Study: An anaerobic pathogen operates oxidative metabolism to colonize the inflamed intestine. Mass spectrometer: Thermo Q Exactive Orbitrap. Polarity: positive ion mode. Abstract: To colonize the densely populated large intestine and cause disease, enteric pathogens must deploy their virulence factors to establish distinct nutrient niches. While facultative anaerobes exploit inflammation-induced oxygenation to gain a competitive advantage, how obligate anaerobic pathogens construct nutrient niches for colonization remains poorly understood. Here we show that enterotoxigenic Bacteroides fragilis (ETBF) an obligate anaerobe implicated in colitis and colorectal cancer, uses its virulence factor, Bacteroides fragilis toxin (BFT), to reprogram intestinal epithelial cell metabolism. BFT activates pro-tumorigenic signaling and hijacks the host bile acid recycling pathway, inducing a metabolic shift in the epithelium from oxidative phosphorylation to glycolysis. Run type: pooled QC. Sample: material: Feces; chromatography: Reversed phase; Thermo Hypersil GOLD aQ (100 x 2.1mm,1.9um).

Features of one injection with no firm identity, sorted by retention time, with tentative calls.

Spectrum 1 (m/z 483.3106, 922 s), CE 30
(81.0699,30) "C6H9+"
(95.0856,37) "C7H11+"
(103.9747,26)
(107.9672,34)
(119.0865,26) "C9H11+"
(147.1169,26) "C11H15+"
(157.1024,21)
(159.1166,64) "C12H15+"
(161.1337,57)
(173.1329,37) "C13H17+"
(175.1485,54) "C13H19+"
(185.1329,38) "C14H17+"
(187.1487,44) "C14H19+"
(201.1642,36) "C15H21+"
(203.1429,41) "C14H19O+"
(211.9044,39)
(215.1422,26)
(231.1369,39)
(314.2837,26)
(419.2941,41) "C29H39O2+"
(437.3070,100)
(465.2990,79) "C30H41O4+"
(483.3128,75) "C30H43O5+ precursor"
Assignment: Composition C30H43O5+; not identified further. May be an in-source fragment.

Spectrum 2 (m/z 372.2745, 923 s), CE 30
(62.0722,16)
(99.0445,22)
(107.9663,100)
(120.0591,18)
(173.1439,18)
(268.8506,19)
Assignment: Best ion formula, uncertain: C20H38NO5+. Much of the strong signal is not assigned to this ion.

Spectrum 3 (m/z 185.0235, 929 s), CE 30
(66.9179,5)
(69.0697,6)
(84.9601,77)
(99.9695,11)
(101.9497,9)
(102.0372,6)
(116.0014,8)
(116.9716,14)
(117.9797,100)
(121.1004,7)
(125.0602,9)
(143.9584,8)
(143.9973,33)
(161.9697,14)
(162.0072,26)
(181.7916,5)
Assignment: Reads as inorganic or metal-containing ion. The spectrum may be mixed.

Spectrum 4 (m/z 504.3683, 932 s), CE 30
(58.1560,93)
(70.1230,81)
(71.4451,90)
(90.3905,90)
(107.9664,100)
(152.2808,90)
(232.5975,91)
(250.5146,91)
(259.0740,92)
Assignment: Composition C30H50NO5+; not identified further. Another ion of the same compound would help confirm this. Much of the strong signal is not assigned to this ion.

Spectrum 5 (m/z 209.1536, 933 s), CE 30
(107.0857,4) "C8H11+"
(121.8400,4)
(123.1174,9) "C9H15+"
(191.1429,6) "C13H19O+"
(209.1535,100) "C13H21O2+ precursor"
Assignment: C13H21O2+; most likely C13H20O2 as [M+H]+. No structure assigned.
Ranked candidates for C13H20O2 [M+H]+: CC(=O)C=CC12OC1(C)CCCC2(C)C, p=41%; 1-(3-hydroxy-2,6,6-trimethylcyclohexen-1-yl)but-2-en-1-one, CC=CC(=O)C1=C(C)C(O)CCC1(C)C, p=3%; (2-propan-2-ylidenecyclohexyl) 2-methylprop-2-enoate, C=C(C)C(=O)OC1CCCCC1=C(C)C, p=3%; not listed, p=53%

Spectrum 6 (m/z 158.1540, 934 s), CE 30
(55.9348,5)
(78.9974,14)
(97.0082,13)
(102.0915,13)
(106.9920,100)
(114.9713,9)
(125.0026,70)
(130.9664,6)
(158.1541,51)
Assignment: Best ion formula, uncertain: C9H20NO+. Much of the strong signal is not assigned to this ion. The spectrum may be mixed.

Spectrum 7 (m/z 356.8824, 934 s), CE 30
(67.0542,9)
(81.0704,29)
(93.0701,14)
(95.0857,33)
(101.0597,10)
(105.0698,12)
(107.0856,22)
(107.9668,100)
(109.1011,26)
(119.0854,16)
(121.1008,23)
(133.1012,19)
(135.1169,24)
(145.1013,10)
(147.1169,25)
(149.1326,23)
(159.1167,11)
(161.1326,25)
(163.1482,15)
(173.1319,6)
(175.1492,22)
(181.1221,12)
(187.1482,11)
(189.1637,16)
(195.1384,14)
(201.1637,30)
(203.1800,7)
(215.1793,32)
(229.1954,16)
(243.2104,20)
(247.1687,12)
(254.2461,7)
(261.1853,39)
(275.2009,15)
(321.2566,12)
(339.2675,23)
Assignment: Fragments with one fitting formula: 149.1326 C11H17+, 147.1169 C11H15+, 145.1013 C11H13+, 135.1169 C10H15+, 133.1012 C10H13+, 121.1008 C9H13+, 119.0854 C9H11+, 109.1011 C8H13+, 107.0856 C8H11+, 105.0698 C8H9+, 101.0597 C5H9O2+, 95.0857 C7H11+, 93.0701 C7H9+, 81.0704 C6H9+, 67.0542 C5H7+.

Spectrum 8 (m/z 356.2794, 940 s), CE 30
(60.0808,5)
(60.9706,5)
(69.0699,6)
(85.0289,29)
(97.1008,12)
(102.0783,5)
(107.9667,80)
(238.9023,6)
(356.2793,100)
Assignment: Best ion formula, uncertain: C20H38NO4+. The spectrum may be mixed.

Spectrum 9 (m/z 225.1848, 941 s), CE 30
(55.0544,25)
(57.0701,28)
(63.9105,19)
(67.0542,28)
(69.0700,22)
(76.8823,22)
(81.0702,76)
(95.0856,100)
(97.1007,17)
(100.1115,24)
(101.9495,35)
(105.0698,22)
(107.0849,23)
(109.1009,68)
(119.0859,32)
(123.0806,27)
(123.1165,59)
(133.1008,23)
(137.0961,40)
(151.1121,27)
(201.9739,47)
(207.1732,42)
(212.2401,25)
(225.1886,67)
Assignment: Fragments with one fitting formula: 151.1121 C10H15O+, 137.0961 C9H13O+, 123.1165 C9H15+, 123.0806 C8H11O+, 109.1009 C8H13+, 97.1007 C7H13+, 95.0856 C7H11+, 81.0702 C6H9+, 69.0700 C5H9+, 67.0542 C5H7+, 57.0701 C4H9+, 55.0544 C4H7+.

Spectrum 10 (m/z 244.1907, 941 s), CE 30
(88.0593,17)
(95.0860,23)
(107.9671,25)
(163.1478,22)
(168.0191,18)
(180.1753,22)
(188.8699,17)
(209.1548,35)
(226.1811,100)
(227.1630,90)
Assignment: [M+H]+ of C13H25NO3; a weak lead is N-Undecanoylglycine, CCCCCCCCCCC(=O)NCC(=O)O or something close to it.

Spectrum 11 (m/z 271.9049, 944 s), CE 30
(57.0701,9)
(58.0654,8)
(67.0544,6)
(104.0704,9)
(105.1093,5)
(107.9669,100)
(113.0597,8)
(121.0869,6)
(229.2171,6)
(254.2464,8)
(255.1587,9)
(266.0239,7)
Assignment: Reads as inorganic or metal-containing ion. A better scan would help confirm this. The spectrum may be mixed.

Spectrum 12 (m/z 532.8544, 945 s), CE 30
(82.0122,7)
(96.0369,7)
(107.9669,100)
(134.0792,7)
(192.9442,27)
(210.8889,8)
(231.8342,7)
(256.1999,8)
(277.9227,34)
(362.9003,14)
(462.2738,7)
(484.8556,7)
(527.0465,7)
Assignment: Reads as inorganic or metal-containing ion.

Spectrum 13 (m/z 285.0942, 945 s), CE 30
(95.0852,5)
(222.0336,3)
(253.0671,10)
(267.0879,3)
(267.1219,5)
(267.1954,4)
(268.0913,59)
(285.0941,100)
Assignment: Neutral losses: CH4O to 253.0671. Fragments with one fitting formula: 95.0852 C7H11+.

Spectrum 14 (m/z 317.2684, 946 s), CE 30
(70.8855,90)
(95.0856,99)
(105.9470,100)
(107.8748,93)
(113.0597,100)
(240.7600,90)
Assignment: Best ion formula, uncertain: C18H37O4+. Another ion of the same compound would help confirm this.

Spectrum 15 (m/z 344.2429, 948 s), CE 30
(89.0601,8)
(137.0601,18) "C8H9O2+"
(163.1327,23) "C8H19O3+"
(165.0910,100) "C10H13O2+"
(214.1304,9)
(241.2371,16)
(303.7862,7)
(327.2010,9)
Assignment: C18H34NO5+; most likely C18H30O5 as [M+NH4]+. No structure assigned.

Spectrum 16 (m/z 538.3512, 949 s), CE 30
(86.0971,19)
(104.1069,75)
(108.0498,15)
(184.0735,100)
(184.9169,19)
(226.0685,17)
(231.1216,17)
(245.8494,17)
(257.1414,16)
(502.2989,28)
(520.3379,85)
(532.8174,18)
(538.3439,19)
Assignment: Likely the lipid LPC 18:1;O (C26H52NO8P, [M+H]+).
